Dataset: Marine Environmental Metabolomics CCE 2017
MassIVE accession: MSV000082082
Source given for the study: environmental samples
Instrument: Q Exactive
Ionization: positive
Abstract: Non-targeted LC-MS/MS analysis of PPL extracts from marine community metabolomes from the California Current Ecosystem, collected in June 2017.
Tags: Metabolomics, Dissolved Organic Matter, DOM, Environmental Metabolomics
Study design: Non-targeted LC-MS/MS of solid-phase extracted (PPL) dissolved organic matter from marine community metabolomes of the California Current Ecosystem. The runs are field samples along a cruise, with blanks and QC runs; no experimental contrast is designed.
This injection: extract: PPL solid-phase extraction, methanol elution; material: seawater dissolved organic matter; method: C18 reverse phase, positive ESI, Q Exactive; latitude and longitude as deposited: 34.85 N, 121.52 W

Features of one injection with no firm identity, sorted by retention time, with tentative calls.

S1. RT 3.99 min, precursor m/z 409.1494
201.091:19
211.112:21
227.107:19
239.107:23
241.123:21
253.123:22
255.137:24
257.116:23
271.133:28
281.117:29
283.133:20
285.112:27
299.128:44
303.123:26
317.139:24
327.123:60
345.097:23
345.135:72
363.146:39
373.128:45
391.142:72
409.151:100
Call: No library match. No confident formula.

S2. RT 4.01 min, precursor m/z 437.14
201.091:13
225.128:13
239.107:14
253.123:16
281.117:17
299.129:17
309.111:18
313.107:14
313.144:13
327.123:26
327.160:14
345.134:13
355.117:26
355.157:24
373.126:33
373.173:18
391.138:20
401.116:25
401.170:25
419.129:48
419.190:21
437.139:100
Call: Likely metal adduct ion. Estimated probability 0.80.

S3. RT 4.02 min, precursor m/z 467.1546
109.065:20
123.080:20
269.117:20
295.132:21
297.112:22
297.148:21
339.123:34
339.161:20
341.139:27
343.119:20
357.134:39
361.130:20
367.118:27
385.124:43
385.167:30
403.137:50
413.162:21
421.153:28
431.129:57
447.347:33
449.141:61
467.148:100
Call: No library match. No confident formula. Fragments with one fitting formula: 123.080 C8H11O+, 109.065 C7H9O+.

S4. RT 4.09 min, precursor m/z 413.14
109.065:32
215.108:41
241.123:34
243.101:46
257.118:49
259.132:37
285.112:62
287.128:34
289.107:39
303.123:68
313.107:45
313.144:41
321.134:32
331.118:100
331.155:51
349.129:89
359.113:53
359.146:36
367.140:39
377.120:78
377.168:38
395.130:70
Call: Reads as calcium adduct ion (CaC14H31NO8S+). A better scan would help confirm this. Estimated probability 0.84.

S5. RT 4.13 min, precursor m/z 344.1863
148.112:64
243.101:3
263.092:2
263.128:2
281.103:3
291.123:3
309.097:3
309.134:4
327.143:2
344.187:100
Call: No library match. No confident formula. Fragments with one fitting formula: 148.112 C10H14N+.

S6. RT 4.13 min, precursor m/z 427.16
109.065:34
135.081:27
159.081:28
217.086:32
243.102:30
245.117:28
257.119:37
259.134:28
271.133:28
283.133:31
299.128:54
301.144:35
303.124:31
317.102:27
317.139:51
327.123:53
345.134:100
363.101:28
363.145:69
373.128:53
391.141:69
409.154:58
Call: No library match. No confident formula. Fragments with one fitting formula: 135.081 C9H11O+, 109.065 C7H9O+.

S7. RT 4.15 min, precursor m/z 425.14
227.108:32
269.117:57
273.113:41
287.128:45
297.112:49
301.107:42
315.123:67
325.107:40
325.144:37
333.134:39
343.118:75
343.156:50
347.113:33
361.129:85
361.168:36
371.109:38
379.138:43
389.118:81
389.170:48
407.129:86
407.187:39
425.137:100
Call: Reads as calcium adduct ion (CaC15H31NO8S+). A better scan would help confirm this. Estimated probability 0.69.

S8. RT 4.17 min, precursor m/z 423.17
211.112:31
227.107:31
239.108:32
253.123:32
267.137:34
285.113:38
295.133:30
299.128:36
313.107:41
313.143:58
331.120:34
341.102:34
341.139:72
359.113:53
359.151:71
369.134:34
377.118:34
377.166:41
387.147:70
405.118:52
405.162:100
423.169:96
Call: Likely metal adduct ion. Estimated probability 0.84.
